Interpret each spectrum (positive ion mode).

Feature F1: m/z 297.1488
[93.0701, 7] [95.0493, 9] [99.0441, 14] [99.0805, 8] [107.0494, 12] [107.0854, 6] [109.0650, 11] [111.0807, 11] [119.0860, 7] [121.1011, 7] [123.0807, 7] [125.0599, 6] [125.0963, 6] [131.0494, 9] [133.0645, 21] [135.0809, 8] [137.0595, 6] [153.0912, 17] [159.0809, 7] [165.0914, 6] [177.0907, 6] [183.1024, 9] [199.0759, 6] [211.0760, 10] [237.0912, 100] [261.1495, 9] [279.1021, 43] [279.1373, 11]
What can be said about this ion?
Mass differences fit H2O to 279.1373. Assigned ions: 237.0912 C16H13O2+, 153.0912 C9H13O2+, 133.0645 C9H9O+, 109.0650 C7H9O+, 107.0494 C7H7O+, 99.0441 C5H7O2+. C19H21O3+; most likely C19H20O3 as [M+H]+. No structure assigned. RT 169 s.
Chance of each structure for C19H20O3 [M+H]+: Acerogenin L, O=C1CCCCc2ccc(cc2)Oc2cc(ccc2O)CC1: 0.08 | Oc1ccc2cc1Oc1ccc(cc1)CCC(O)CCC=C2 (in silico): 0.04 | none of these: 0.88

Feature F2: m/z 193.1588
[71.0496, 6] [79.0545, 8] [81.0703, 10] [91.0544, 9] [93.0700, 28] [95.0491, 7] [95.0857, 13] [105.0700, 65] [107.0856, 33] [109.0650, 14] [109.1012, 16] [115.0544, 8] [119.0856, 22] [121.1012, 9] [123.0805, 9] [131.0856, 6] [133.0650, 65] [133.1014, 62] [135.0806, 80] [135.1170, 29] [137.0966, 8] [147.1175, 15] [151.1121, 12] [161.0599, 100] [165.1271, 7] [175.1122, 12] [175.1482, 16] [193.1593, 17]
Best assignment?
Mass differences fit H2O to 175.1482, C3H6 to 151.1121, C2H6O to 147.1175. Fragments: 135.0806 C9H11O+, 133.1014 C10H13+, 105.0700 C8H9+. Composition C13H21O+; not identified further. RT 204 s.

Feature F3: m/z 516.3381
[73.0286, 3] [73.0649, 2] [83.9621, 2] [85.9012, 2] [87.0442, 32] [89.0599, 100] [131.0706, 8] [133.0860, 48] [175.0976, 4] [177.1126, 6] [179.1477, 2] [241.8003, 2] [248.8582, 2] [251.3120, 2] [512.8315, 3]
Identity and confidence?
Ion formula probably C23H50NO11+. RT 203 s.
Chance of each structure for C23H46O11 [M+NH4]+: C=CCOCCOCCOCCOCCOCCOCCOCCOCCOCCOCCO: 0.15 | C=C(C)OCCOCCOCCOCCOCCOCCOCCOCCOCCOCCO (in silico): 0.07 | none of these: 0.78

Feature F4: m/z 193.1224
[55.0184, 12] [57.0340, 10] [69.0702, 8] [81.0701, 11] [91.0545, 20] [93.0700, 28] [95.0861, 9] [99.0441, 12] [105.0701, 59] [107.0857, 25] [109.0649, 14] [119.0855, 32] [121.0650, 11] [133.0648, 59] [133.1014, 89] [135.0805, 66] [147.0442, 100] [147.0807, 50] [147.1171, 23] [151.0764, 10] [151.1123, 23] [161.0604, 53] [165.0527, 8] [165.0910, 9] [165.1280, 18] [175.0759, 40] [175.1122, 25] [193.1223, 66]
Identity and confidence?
Mass differences fit H2O to 175.1122, C2H2O to 151.1123, C2H6O to 147.0807, C2H4O2 to 133.1014. Composition C12H17O2+; not identified further. RT 143 s.
Chance of each structure for C12H18O3 [M+H-H2O]+: Jasmonic acid, CCC=CCC1C(=O)CCC1CC(=O)O: 0.11 | none of these: 0.89

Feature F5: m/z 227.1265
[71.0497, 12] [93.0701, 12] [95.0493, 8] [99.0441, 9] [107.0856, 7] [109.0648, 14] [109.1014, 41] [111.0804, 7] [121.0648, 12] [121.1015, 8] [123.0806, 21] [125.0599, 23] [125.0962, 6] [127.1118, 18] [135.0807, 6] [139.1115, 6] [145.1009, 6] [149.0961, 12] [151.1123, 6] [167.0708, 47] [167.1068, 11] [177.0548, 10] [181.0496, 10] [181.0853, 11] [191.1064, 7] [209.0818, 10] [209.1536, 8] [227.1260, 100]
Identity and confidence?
Mass differences fit 2 H2O to 191.1064, C2H6O to 181.0853. Fragments with one fitting formula: 167.0708 C9H11O3+, 125.0599 C7H9O2+, 109.1014 C8H13+. No confident formula. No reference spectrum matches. RT 108 s.

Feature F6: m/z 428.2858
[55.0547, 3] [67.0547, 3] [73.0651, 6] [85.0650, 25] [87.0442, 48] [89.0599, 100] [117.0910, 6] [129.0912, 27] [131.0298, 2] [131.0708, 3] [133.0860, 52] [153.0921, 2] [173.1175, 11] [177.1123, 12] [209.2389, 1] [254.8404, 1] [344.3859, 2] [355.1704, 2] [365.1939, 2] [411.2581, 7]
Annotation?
Fragment formulas: 133.0860 C6H13O3+, 129.0912 C7H13O2+, 89.0599 C4H9O2+, 87.0442 C4H7O2+. Tentatively C=CCOCCOCCOCCOCCOCCOCCOCCOCCO (C19H38O9, [M+NH4]+). Class: Organooxygen compounds. RT 179 s.
Chance of each structure for C19H38O9 [M+NH4]+: C=CCOCCOCCOCCOCCOCCOCCOCCOCCO: 0.62 | C=C(C)OCCOCCOCCOCCOCCOCCOCCOCCO: 0.05 | none of these: 0.33

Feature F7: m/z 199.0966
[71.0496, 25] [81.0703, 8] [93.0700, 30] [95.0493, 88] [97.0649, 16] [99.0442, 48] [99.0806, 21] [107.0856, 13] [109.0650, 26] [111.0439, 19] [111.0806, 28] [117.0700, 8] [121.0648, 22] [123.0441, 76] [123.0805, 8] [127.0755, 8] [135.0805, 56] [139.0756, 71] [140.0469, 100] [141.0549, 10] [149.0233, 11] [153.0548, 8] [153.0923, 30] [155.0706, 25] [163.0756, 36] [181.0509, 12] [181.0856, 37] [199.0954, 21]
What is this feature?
Mass differences fit H2O to 181.0856, 2 H2O to 163.0756, C2H4O2 to 139.0756, CH2O2 + H2O to 135.0805. C10H15O4+; most likely C10H14O4 as [M+H]+. No structure assigned. A better scan would help confirm this. RT 42 s.

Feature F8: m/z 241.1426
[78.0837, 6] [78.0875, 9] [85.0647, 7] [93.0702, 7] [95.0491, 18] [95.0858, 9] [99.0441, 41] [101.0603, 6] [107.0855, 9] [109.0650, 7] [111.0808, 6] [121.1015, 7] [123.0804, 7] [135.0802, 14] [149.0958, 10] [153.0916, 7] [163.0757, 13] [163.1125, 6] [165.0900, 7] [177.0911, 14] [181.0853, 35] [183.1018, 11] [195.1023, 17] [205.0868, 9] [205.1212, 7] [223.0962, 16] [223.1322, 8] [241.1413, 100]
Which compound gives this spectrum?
Mass differences fit H2O to 223.1322, 2 H2O to 205.1212. Fragments with one fitting formula: 135.0802 C9H11O+, 99.0441 C5H7O2+, 95.0491 C6H7O+. No confident formula. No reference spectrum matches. RT 104 s.

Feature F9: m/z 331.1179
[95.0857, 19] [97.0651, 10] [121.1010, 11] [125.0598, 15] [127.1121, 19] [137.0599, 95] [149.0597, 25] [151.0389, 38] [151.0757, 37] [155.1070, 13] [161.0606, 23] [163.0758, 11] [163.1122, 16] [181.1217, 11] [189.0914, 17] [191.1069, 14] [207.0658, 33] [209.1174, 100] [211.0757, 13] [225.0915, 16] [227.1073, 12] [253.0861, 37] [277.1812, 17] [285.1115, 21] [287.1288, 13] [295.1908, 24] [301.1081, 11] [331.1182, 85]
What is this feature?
Mass differences fit CH2O to 301.1081, CO2 to 287.1288, CH2O2 to 285.1115. Fragments: 253.0861 C16H13O3+, 151.0757 C9H11O2+, 151.0389 C8H7O3+, 137.0599 C8H9O2+. Composition C18H19O6+; not identified further. RT 163 s.
Chance of each structure for C18H18O6 [M+H]+: Ficusal, COc1cc(C2Oc3c(OC)cc(C=O)cc3C2CO)ccc1O: 0.07 | COc1cc(O)cc(C2Oc3c(OC)cc(C=O)cc3C2CO)c1: 0.03 | none of these: 0.90

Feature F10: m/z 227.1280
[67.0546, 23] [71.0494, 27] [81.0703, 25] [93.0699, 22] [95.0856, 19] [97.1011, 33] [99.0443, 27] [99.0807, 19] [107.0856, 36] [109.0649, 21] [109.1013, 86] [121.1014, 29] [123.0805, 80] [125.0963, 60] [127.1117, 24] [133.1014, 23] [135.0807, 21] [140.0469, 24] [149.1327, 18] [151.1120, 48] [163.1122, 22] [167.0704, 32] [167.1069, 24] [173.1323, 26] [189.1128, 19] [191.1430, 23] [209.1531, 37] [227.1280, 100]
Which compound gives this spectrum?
Mass differences fit C2H4O2 to 167.1069, CH2O2 + H2O to 163.1122, C5H8O4 to 95.0856, C6H10O4 to 81.0703. C12H19O4+; most likely C12H18O4 as [M+H]+. No structure assigned. A better scan would help confirm this. RT 219 s.

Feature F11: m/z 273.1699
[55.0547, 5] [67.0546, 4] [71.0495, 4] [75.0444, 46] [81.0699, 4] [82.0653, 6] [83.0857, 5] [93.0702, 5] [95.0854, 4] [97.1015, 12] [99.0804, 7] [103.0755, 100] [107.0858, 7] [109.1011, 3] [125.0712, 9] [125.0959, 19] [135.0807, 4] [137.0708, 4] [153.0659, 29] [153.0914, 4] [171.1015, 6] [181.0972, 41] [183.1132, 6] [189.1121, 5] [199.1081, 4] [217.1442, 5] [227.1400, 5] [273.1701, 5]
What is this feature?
C14H25O5+; most likely C14H24O5 as [M+H]+. No structure assigned. A better scan would help confirm this. RT 224 s.

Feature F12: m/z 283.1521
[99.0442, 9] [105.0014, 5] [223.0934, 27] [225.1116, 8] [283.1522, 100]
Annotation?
Ion formula probably C13H24NaO5+. A better scan would help confirm this. RT 58 s.

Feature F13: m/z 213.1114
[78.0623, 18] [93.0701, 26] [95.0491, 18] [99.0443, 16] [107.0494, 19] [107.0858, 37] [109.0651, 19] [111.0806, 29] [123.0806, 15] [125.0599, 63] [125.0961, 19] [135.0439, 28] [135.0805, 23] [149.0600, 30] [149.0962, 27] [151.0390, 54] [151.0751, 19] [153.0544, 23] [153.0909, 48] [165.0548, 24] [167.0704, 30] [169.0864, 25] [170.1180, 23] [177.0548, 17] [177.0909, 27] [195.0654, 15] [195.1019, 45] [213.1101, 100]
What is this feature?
Mass differences fit H2O to 195.1019, C2H6O to 167.0704, C2H4O2 to 153.0909, CH2O2 + H2O to 149.0962. Fragments with one fitting formula: 167.0704 C9H11O3+, 125.0599 C7H9O2+, 107.0858 C8H11+. No confident formula. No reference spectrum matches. RT 58 s.

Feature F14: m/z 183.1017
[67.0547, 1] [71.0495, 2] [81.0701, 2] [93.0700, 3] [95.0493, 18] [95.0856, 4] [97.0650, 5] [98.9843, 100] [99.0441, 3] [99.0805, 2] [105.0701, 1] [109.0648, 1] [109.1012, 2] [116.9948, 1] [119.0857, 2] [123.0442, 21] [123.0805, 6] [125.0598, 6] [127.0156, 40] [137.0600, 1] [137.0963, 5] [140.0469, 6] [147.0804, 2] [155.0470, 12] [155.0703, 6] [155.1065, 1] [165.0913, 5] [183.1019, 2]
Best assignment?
Assigned ions: 155.0703 C8H11O3+, 123.0442 C7H7O2+, 95.0493 C6H7O+. Composition C10H15O3+; not identified further. Much of the strong signal is not assigned to this ion. RT 178 s.

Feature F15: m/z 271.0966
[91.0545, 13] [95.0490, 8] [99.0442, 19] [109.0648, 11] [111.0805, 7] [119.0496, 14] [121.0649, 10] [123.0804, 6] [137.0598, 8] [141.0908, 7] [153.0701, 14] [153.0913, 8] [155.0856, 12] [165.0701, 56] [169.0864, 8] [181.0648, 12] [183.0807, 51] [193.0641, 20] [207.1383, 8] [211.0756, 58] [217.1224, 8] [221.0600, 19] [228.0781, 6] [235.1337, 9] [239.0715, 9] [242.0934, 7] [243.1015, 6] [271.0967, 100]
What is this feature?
Mass differences fit CO to 243.1015, CH4O to 239.0715, C2H4O2 to 211.0756. Tentatively COc1cc(C=Cc2ccc(O)c(C=O)c2)ccc1O or a related isomer (C16H14O4, [M+H]+). Class: Stilbenes. RT 163 s.
Chance of each structure for C16H14O4 [M+H]+: COc1cc(C=Cc2ccc(O)c(C=O)c2)ccc1O: 0.12 | COc1cc(C=Cc2ccc(O)cc2)cc(C=O)c1O (in silico): 0.05 | none of these: 0.83

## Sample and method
Source: Homo sapiens
Mass spectrometer: Q Exactive
Study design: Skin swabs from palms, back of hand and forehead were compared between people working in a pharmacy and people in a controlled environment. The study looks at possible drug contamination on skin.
Material: skin swab
Project: Pharm vs Control Skin study
Repository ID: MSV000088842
